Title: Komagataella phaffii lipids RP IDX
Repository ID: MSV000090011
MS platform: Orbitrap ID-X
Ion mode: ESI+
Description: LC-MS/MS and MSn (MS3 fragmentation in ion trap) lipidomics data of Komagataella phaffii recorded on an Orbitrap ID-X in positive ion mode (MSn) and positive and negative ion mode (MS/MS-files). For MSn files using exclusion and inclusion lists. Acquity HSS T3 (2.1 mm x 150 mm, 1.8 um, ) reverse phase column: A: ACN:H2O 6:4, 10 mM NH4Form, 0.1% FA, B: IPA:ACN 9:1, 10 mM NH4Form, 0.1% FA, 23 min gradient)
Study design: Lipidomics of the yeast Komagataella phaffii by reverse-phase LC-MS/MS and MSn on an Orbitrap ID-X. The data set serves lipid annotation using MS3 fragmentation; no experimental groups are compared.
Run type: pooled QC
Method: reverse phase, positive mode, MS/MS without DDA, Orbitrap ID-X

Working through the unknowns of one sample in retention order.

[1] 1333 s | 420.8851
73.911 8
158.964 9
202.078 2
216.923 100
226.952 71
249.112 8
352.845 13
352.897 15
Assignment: Likely inorganic or metal-containing ion.

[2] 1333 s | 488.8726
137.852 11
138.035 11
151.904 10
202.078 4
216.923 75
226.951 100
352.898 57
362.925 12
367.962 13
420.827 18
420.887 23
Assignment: Likely inorganic or metal-containing ion.

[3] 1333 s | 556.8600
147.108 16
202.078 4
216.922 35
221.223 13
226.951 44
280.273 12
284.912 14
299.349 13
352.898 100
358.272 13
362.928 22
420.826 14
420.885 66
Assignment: Likely inorganic or metal-containing ion.

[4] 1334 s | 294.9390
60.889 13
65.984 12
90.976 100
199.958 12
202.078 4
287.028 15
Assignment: Likely inorganic or metal-containing ion.

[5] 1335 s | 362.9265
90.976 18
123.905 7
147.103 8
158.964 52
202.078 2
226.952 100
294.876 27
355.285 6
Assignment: Likely inorganic or metal-containing ion.

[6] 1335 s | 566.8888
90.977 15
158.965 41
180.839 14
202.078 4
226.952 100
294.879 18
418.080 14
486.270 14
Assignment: Likely inorganic or metal-containing ion.

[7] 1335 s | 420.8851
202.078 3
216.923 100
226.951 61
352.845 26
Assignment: Likely inorganic or metal-containing ion.

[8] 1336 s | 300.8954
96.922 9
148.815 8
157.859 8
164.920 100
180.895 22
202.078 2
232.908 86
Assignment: Likely inorganic or metal-containing ion.

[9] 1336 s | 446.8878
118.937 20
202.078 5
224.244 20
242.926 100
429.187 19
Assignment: Likely inorganic or metal-containing ion. A better scan would help confirm this.

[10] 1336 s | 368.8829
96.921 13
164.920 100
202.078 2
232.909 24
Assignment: Likely inorganic or metal-containing ion.

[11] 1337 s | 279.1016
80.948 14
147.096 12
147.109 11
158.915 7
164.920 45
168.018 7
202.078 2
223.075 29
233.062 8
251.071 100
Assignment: Neutral losses: C2H4 to 251.071. Tentative composition C18H15O3+.

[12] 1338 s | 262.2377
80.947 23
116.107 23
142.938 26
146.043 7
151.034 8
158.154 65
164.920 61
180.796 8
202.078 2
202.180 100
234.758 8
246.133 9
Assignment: Likely formula C14H31NO3 ([M+H]+, ion C14H32NO3+).
Candidates for C14H31NO3 [M+H]+, with the chance of each: 0.09 2-ethoxy-N,N-bis(2-propan-2-yloxyethyl)ethanamine, CCOCCN(CCOC(C)C)CCOC(C)C; 0.08 CCCOCCN(CCOCC)CCOCCC (in silico); 0.83 not listed

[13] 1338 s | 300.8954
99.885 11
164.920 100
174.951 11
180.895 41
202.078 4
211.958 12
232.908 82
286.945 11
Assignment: Likely inorganic or metal-containing ion.

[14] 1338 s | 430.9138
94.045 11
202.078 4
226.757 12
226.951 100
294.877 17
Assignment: Likely inorganic or metal-containing ion.

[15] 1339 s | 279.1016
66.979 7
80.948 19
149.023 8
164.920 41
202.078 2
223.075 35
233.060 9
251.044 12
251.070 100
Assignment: Neutral losses: C2H4 to 251.070. Tentative composition C18H15O3+.

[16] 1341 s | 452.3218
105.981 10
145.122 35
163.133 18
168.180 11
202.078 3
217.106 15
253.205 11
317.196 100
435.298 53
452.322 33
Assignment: Tentative composition C22H46NO8+.

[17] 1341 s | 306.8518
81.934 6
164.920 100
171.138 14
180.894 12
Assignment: Likely inorganic or metal-containing ion.

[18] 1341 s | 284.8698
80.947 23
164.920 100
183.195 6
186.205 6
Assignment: Likely inorganic or metal-containing ion.

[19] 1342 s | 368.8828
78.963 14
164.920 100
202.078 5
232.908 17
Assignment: Likely inorganic or metal-containing ion.

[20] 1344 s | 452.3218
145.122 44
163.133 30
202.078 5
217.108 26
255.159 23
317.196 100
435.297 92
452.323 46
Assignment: Tentative composition C22H46NO8+.

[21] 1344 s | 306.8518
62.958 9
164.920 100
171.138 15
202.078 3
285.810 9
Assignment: Likely inorganic or metal-containing ion.

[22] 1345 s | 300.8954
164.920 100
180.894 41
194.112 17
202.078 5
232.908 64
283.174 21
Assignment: Likely inorganic or metal-containing ion.
